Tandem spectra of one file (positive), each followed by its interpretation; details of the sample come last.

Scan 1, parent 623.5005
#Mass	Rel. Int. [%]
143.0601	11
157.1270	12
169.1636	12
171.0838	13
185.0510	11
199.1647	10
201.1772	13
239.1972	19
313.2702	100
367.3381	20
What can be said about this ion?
Ion formula C41H67O4+; adduct and structure open. A better scan would help confirm this. Much of the strong signal is not assigned to this ion. RT 43.3 min.

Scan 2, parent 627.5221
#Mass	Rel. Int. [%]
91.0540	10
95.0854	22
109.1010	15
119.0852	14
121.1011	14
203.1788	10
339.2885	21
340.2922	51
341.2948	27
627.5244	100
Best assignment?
Fragments with one fitting formula: 121.1011 C9H13+, 119.0852 C9H11+, 109.1010 C8H13+, 95.0854 C7H11+, 91.0540 C7H7+. Formula: undetermined. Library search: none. RT 44.6 min.

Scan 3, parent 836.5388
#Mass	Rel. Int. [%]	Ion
623.5797	6
651.5179	100	C39H71O7+
738.6459	14
749.6133	16
793.6010	5
818.6577	12
What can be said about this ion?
Ion formula C46H79NO10P+; adduct and structure open. Class: Glycerophospholipids. A better scan would help confirm this. (p = 0.98). RT 43.4 min.

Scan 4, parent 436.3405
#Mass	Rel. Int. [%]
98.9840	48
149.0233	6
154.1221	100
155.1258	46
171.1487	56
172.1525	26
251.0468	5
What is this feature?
Ion formula probably C26H46NO4+. A better scan would help confirm this. Much of the strong signal is not assigned to this ion. RT 45.2 min.

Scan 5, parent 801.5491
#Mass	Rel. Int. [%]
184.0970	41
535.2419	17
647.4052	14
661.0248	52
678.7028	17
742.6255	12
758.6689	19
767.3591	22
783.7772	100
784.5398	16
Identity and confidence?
Ion formula probably C48H73N4O6+. Another ion of the same compound would help confirm this. Much of the strong signal is not assigned to this ion. RT 43.6 min.

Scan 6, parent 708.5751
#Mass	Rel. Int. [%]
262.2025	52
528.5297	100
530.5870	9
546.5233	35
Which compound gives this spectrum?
Ion formula probably C42H78NO7+. A better scan would help confirm this. RT 43.0 min.

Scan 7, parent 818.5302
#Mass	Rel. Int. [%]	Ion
91.0541	16	C7H7+
95.0854	20	C7H11+
98.0599	40	C5H8NO+
109.1010	14	C8H13+
119.0853	13	C9H11+
131.0852	14	C10H11+
270.0732	14	C8H17NO7P+
313.2730	51	C19H37O3+
385.2728	24	C25H37O3+
623.5016	100
What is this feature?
Ion formula probably C46H77NO9P+. Another ion of the same compound would help confirm this. (p = 0.55). RT 43.1 min.

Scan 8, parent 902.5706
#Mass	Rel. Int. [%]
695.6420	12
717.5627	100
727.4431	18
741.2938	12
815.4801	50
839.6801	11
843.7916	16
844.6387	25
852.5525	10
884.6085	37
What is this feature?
Ion formula probably C47H85NO13P+. A better scan would help confirm this. RT 45.4 min.

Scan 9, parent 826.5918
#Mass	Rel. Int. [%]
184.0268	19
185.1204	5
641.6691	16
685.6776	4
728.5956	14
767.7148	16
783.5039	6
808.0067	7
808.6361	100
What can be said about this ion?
Ion formula C46H85NO9P+; adduct and structure open. A better scan would help confirm this. Much of the strong signal is not assigned to this ion. RT 43.0 min.

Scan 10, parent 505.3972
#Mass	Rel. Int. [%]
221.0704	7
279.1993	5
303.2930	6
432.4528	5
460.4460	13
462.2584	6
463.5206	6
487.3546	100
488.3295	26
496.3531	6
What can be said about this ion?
Ion formula probably C30H53N2O4+. A better scan would help confirm this. Much of the strong signal is not assigned to this ion. RT 44.6 min.

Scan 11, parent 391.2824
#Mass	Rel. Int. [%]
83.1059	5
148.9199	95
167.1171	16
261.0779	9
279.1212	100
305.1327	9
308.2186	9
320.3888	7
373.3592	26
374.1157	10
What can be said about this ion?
Ion formula probably C24H39O4+. A better scan would help confirm this. Much of the strong signal is not assigned to this ion. RT 45.5 min.

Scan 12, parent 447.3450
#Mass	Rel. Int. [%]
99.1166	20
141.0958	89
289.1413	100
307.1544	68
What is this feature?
Ion formula probably C28H47O4+. Much of the strong signal is not assigned to this ion. RT 44.1 min.

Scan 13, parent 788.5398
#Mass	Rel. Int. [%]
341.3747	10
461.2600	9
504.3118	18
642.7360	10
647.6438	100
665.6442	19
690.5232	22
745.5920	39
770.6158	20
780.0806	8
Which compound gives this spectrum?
Ion formula probably C42H79NO10P+. Much of the strong signal is not assigned to this ion. RT 45.4 min.

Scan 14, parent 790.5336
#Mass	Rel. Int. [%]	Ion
95.0854	24	C7H11+
117.0695	20	C9H9+
131.0850	23	C10H11+
184.0727	29	C5H15NO4P+
267.2099	27	C20H27+
309.2204	39	C22H29O+
341.3039	89	C21H41O3+
365.2463	53	C25H33O2+
649.5179	100	C43H69O4+
790.5391	21	C45H77NO8P+ precursor
What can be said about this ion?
Ion formula probably C45H77NO8P+. (p = 0.86). RT 43.3 min.

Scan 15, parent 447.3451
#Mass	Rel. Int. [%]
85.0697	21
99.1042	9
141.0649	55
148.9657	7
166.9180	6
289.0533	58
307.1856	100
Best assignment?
Ion formula probably C28H47O4+. A better scan would help confirm this. Much of the strong signal is not assigned to this ion. RT 43.1 min.

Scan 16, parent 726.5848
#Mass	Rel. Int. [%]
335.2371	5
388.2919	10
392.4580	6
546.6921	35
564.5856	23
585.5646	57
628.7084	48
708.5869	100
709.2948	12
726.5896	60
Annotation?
Ion formula C42H80NO8+; adduct and structure open. A better scan would help confirm this. Much of the strong signal is not assigned to this ion. RT 43.1 min.

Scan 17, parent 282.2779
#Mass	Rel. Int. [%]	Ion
95.0854	11	C7H11+
97.1010	17	C7H13+
111.1167	12	C8H15+
114.0911	13	C6H12NO+
128.1067	10	C7H14NO+
135.1166	14	C10H15+
149.1322	13	C11H17+
247.2415	39	C18H31+ (H2O + NH3 lost)
265.2520	33	C18H33O+ (NH3 lost)
282.2786	100	C18H36NO+ precursor
Annotation?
Tentatively the lipid FA 18:1 amide (C18H35NO, [M+H]+). (p = 0.53). RT 44.0 min.

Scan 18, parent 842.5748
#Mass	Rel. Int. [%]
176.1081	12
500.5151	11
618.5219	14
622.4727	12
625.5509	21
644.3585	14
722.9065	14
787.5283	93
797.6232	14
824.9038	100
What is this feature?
Ion formula probably C50H76N5O6+. Another ion of the same compound would help confirm this. RT 44.6 min.

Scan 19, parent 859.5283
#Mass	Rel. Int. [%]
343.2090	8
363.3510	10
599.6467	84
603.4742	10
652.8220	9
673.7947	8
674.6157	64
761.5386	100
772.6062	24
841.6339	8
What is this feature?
Ion formula probably C45H80O13P+. A better scan would help confirm this. Much of the strong signal is not assigned to this ion. RT 43.5 min.

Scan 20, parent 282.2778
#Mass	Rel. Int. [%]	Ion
95.0854	21	C7H11+
97.1010	34	C7H13+
111.1167	22	C8H15+
114.0911	25	C6H12NO+
121.1010	18	C9H13+
135.1165	27	C10H15+
149.1322	22	C11H17+
247.2415	52	C18H31+ (H2O + NH3 lost)
265.2520	40	C18H33O+ (NH3 lost)
282.2786	100	C18H36NO+ precursor
What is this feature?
Tentatively the lipid FA 18:1 amide (C18H35NO, [M+H]+). (p = 0.53). RT 45.1 min.

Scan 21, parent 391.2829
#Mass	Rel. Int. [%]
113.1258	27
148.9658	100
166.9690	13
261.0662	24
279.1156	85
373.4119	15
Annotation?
Ion formula probably C24H39O4+. A better scan would help confirm this. Much of the strong signal is not assigned to this ion. RT 44.4 min.

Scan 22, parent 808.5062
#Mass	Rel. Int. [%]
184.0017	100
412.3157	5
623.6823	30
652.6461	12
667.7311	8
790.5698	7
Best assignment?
Likely formula C44H74NO10P ([M+H]+, ion C44H75NO10P+). Class: Glycerophospholipids. A better scan would help confirm this. (p = 0.87). RT 45.0 min.

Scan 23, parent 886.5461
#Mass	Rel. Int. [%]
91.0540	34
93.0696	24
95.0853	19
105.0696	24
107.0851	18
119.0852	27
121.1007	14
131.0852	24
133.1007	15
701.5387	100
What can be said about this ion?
Fragments with one fitting formula: 133.1007 C10H13+, 131.0852 C10H11+, 121.1007 C9H13+, 119.0852 C9H11+, 107.0851 C8H11+, 105.0696 C8H9+, 95.0853 C7H11+, 93.0696 C7H9+, 91.0540 C7H7+. Formula: undetermined. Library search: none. RT 44.4 min.

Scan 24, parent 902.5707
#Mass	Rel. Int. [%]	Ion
286.9638	73
623.6707	11
695.6475	17
717.5884	98
730.3657	16	C36H59O13P+•
731.5057	12
804.5992	24	C47H82NO9+ (H3PO4 lost)
814.3599	15
815.5417	100	C44H80O11P+ (C3H5NO2 lost)
884.5164	20
Identity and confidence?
Ion formula probably C47H85NO13P+. (p = 0.53). RT 44.4 min.

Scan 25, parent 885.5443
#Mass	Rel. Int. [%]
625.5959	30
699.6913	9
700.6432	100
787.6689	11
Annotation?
Ion formula probably C47H82O13P+. A better scan would help confirm this. Much of the strong signal is not assigned to this ion. RT 45.1 min.

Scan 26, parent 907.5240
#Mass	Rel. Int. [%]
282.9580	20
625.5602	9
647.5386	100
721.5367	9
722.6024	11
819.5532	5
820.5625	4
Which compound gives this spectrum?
Likely formula C47H81O13P ([M+Na]+, ion C47H81NaO13P+). A better scan would help confirm this. (p = 0.91). RT 44.5 min.

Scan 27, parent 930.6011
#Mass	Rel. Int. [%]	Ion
91.0540	10	C7H7+
95.0854	17	C7H11+
119.0853	11	C9H11+
121.1011	11	C9H13+
203.1787	15	C15H23+
265.2516	12	C18H33O+
286.9896	75
287.9932	11
339.2886	99	C21H39O3+
625.5180	100	C41H69O4+
Identity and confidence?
Tentatively the lipid PI 40:5 (C49H85O13P, [M+NH4]+). (p = 0.53). RT 44.7 min.

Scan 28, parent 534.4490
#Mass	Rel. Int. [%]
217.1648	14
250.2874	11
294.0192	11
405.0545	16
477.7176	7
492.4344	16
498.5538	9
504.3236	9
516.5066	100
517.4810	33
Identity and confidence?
Ion formula probably C33H60NO4+. A better scan would help confirm this. RT 45.3 min.

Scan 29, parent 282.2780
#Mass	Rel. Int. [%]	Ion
95.0854	11	C7H11+
97.1011	17	C7H13+
109.1010	10	C8H13+
111.1167	12	C8H15+
114.0912	13	C6H12NO+
135.1166	13	C10H15+
149.1323	13	C11H17+
247.2416	40	C18H31+ (H2O + NH3 lost)
265.2521	34	C18H33O+ (NH3 lost)
282.2787	100	C18H36NO+ precursor
Best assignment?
Tentatively the lipid FA 18:1 amide (C18H35NO, [M+H]+). (p = 0.50). RT 43.0 min.

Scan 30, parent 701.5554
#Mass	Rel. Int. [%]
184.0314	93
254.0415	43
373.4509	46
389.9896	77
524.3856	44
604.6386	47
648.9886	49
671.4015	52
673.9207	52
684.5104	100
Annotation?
Ion formula probably C39H78N2O6P+. A better scan would help confirm this. RT 44.5 min.

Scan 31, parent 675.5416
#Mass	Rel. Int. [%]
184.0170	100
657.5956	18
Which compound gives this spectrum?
Ion formula probably C37H76N2O6P+. A better scan would help confirm this. RT 42.9 min.

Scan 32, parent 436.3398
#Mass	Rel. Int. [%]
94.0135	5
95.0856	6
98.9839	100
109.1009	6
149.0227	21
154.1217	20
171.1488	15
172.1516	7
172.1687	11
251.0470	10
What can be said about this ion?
Ion formula probably C26H46NO4+. A better scan would help confirm this. Much of the strong signal is not assigned to this ion. RT 44.1 min.

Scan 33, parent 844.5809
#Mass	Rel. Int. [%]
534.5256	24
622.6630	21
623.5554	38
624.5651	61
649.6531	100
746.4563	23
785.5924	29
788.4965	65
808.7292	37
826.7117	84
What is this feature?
Ion formula probably C49H83NO8P+. A better scan would help confirm this. RT 43.7 min.

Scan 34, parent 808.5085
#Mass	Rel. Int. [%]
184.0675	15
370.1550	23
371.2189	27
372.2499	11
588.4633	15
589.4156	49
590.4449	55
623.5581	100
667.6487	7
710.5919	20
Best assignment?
Ion formula C44H75NO10P+; adduct and structure open. A better scan would help confirm this. RT 43.9 min.

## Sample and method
Species: Mus musculus
MS platform: LTQ Orbitrap Velos
Study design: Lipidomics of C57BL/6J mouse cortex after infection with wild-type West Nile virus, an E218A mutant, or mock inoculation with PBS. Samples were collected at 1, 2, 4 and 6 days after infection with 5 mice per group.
Material: brain cortex
Treatment: mock (PBS)
Method: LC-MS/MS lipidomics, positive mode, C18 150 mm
Time: 6 days
Extract: MPLEx chloroform/methanol, lipid phase
Strain: C57BL/6J
Study: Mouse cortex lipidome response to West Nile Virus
Tags: omics, lipidomics, WNV
Accession: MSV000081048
